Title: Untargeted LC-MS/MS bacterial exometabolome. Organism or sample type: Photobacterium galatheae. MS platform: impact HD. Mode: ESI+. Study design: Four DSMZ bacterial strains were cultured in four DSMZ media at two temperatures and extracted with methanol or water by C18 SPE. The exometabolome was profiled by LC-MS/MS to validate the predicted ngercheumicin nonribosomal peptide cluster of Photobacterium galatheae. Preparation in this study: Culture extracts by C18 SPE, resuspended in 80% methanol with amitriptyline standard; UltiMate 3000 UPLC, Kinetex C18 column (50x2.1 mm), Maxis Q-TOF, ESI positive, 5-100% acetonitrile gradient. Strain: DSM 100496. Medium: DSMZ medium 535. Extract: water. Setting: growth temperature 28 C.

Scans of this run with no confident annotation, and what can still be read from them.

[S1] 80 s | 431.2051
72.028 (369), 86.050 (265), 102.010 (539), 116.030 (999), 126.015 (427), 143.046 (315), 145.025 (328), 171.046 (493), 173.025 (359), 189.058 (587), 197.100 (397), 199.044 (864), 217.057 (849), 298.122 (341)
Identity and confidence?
No confident match or formula.

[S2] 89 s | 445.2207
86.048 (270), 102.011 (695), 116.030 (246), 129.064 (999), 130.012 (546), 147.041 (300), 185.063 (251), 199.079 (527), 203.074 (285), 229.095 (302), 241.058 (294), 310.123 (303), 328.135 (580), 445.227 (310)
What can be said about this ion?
No annotation.

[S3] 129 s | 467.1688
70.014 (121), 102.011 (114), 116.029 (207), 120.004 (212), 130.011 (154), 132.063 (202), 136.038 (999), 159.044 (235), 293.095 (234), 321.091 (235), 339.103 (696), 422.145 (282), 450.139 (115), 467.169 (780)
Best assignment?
Mass differences fit NH3 to 450.139, CH3NO to 422.145.
